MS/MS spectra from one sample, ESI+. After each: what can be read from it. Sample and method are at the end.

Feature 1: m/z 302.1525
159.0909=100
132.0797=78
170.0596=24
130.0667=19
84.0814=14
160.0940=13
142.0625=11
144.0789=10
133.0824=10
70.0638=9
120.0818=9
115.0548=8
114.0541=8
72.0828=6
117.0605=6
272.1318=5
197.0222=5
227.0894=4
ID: Likely trp-pro, NC(Cc1c[nH]c2ccccc12)C(=O)N1CCCC1C(=O)O or a close isomer (C16H19N3O3, [M+H]+). Confidence 0.82. Elutes at 171 s.
Ranked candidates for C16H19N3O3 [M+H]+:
  trp-pro, NC(Cc1c[nH]c2ccccc12)C(=O)N1CCCC1C(=O)O: 0.82
  something else: 0.18
Fragment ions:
  170.0596: C11H8NO+
  159.0909: C10H11N2+
  144.0789: C10H10N+
  132.0797: C9H10N+
  130.0667: C9H8N+
  120.0818: C8H10N+
  115.0548: C9H7+
  114.0541: C5H8NO2+
  84.0814: C5H10N+
  70.0638: C4H8N+

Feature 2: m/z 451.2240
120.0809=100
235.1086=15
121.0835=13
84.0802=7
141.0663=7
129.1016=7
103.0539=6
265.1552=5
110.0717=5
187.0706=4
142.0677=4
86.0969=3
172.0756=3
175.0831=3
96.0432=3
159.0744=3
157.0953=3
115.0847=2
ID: Likely formula C21H30N4O7 ([M+H]+, ion C21H31N4O7+). Class: Polypeptides. This scan alone may not settle the call. Confidence 0.92. Elutes at 174 s.
Ranked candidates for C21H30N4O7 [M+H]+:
  CC(N)C(=O)NC(CC(=O)O)C(=O)NC(Cc1ccccc1)C(=O)NC(C(=O)O)C(C)C (in silico): 0.16
  something else: 0.84
Fragment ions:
  141.0663: C6H9N2O2+
  129.1016: C6H13N2O+
  120.0809: C8H10N+
  110.0717: C5H8N3+
  103.0539: C8H7+
  84.0802: C5H10N+

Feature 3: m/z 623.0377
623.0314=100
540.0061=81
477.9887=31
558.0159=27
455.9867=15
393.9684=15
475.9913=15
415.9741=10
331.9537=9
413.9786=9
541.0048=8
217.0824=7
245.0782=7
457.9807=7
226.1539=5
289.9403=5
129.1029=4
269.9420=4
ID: Reads as inorganic or metal-containing ion. This scan alone may not settle the call. Confidence 0.78. Elutes at 187 s.

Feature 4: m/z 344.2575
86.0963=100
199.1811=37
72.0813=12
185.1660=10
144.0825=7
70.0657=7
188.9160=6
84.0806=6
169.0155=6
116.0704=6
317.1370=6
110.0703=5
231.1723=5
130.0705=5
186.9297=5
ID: [M+H]+ of C17H33N3O4; a weak lead is Leu-Leu-Val, CC(C)CC(N)C(=O)NC(CC(C)C)C(=O)NC(C(=O)O)C(C)C or something close to it. Confidence 0.51. Elutes at 194 s.
Fragment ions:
  199.1811: C11H23N2O+
  185.1660: C10H21N2O+
  116.0704: C5H10NO2+
  110.0703: C5H8N3+
  86.0963: C5H12N+
  84.0806: C5H10N+
  72.0813: C4H10N+
  70.0657: C4H8N+

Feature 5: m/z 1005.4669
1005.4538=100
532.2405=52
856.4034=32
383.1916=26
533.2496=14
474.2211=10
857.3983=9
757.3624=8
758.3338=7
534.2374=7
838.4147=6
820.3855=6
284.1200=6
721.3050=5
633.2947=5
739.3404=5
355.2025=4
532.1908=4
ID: Tentative composition C46H66N10NaO14+. This ion alone may not settle the call. Confidence 0.65. Elutes at 197 s.

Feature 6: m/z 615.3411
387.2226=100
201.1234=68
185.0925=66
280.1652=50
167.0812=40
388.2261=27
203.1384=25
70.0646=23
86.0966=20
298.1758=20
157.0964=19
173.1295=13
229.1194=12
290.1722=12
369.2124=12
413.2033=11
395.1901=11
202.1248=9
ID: Likely formula C27H46N6O10 ([M+H]+, ion C27H47N6O10+). Confidence 0.72. Elutes at 200 s.
Fragment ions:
  413.2033: C18H29N4O7+
  298.1758: C14H24N3O4+
  280.1652: C14H22N3O3+
  203.1384: C9H19N2O3+
  201.1234: C9H17N2O3+
  185.0925: C8H13N2O3+
  173.1295: C8H17N2O2+
  167.0812: C8H11N2O2+
  157.0964: C7H13N2O2+
  86.0966: C5H12N+
  70.0646: C4H8N+

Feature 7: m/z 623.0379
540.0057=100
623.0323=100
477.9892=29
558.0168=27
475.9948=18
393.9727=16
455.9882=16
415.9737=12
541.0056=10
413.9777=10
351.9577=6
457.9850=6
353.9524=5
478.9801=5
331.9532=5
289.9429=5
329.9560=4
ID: Reads as inorganic or metal-containing ion. This scan alone may not settle the call. Confidence 0.78. Elutes at 219 s.

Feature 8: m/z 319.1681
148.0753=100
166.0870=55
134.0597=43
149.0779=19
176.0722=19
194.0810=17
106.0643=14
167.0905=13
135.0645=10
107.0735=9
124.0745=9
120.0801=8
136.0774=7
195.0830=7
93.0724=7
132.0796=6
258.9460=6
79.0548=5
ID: Likely formula C17H22N2O4 ([M+H]+, ion C17H23N2O4+). Confidence 0.87. Elutes at 229 s.
Fragment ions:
  194.0810: C10H12NO3+
  176.0722: C10H10NO2+
  166.0870: C9H12NO2+
  148.0753: C9H10NO+
  134.0597: C8H8NO+
  132.0796: C9H10N+
  124.0745: C7H10NO+
  120.0801: C8H10N+
  106.0643: C7H8N+
  79.0548: C6H7+

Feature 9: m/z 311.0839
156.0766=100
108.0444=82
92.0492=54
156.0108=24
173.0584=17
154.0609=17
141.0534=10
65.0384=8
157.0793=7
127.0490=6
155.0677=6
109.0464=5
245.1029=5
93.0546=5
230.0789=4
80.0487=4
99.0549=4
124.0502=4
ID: [M+H]+ of C12H14N4O4S; best candidate, uncertain: Sulfadimethoxine, COc1cc(NS(=O)(=O)c2ccc(N)cc2)nc(OC)n1. Class: Benzene and substituted derivatives. This scan alone may not settle the call. Confidence 0.68. Elutes at 233 s.
Ranked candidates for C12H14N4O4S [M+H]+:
  Sulfadimethoxine, COc1cc(NS(=O)(=O)c2ccc(N)cc2)nc(OC)n1: 0.68
  Sulfadoxine, COc1ncnc(NS(=O)(=O)c2ccc(N)cc2)c1OC: 0.07
  sulphamoprine, COc1cc(OC)nc(NS(=O)(=O)c2ccc(N)cc2)n1: 0.05
  something else: 0.20
Fragment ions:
  245.1029: C12H13N4O2+
  156.0766: C6H10N3O2+
  156.0108: C6H6NO2S+
  154.0609: C6H8N3O2+
  141.0534: C7H9O3+
  127.0490: C5H7N2O2+
  108.0444: C6H6NO+
  92.0492: C6H6N+
  80.0487: C5H6N+
  65.0384: C5H5+

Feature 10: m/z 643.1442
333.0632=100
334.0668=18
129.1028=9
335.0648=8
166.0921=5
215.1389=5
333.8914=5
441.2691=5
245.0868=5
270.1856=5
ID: Tentative composition C24H28N8NaO8S2+. Confidence 0.79. Elutes at 234 s.
Fragment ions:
  129.1028: C6H13N2O+

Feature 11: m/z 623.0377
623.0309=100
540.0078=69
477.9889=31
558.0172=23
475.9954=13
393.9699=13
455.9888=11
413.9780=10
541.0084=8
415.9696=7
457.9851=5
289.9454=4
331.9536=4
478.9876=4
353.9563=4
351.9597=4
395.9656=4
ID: Reads as inorganic or metal-containing ion. This scan alone may not settle the call. Confidence 0.75. Elutes at 252 s.

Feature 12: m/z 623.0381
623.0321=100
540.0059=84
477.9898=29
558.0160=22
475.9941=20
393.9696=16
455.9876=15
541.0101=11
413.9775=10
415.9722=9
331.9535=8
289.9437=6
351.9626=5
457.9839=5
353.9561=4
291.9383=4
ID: Reads as inorganic or metal-containing ion. This scan alone may not settle the call. Confidence 0.76. Elutes at 281 s.

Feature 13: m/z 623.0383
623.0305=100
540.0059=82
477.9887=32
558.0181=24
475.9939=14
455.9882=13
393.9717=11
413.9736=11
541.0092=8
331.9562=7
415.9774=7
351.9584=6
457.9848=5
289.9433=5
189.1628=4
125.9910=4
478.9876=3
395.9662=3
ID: Reads as inorganic or metal-containing ion. This scan alone may not settle the call. Confidence 0.77. Elutes at 314 s.

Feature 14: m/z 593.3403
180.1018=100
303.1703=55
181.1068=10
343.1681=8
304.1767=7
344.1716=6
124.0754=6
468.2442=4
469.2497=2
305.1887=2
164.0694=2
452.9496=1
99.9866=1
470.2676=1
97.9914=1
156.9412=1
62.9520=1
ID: Tentative composition C33H45N4O6+. This scan alone may not settle the call. Confidence 0.61. Elutes at 324 s.
Ranked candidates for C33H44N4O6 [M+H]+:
  Urobilinogen, CCC1=C(C)C(Cc2[nH]c(Cc3[nH]c(CC4NC(=O)C(C)=C4CC)c(C)c3CCC(=O)O)c(CCC(=O)O)c2C)NC1=O: 0.25
  CCC1=C(C)C(Cc2[nH]c(Cc3[nH]c(CC4NC(=O)C(CC)=C4C)c(C)c3CCC(=O)O)c(CCC(=O)O)c2C)NC1=O: 0.03
  something else: 0.72
Fragment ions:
  180.1018: C10H14NO2+
  124.0754: C7H10NO+

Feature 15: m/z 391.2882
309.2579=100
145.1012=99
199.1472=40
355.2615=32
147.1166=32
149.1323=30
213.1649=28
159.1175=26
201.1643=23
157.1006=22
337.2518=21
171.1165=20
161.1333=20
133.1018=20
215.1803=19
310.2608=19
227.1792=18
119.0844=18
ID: [M+H]+ of C24H38O4; best candidate, uncertain: 12-Ketolithocholic acid, CC(CCC(=O)O)C1CCC2C3CCC4CC(O)CCC4(C)C3CC(=O)C12C. Confidence 0.56. Elutes at 340 s.
Ranked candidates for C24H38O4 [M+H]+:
  12-Ketolithocholic acid, CC(CCC(=O)O)C1CCC2C3CCC4CC(O)CCC4(C)C3CC(=O)C12C: 0.56
  CC(CC(O)C(=O)O)C1CCC2C3CCC4CCCCC4(C)C3CC(=O)C12C: 0.05
  7beta-Hydroxy-12-oxo-5beta-cholan-24-oic Acid, CC(CCC(=O)O)C1CCC2C3C(O)CC4CCCCC4(C)C3CC(=O)C12C: 0.04
  something else: 0.35
Fragment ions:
  355.2615: C24H35O2+
  337.2518: C24H33O+
  309.2579: C23H33+
  227.1792: C17H23+
  215.1803: C16H23+
  213.1649: C16H21+
  201.1643: C15H21+
  199.1472: C15H19+
  171.1165: C13H15+
  161.1333: C12H17+
  159.1175: C12H15+
  157.1006: C12H13+
  149.1323: C11H17+
  147.1166: C11H15+
  145.1012: C11H13+
  133.1018: C10H13+
  119.0844: C9H11+

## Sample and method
Source: Homo sapiens
MS platform: maXis
Preparation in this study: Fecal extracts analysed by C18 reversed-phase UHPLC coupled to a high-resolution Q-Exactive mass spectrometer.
Sample: material: feces; clinical group: ulcerative colitis
Data set: IBD Severity Part 2 Human Samples
MassIVE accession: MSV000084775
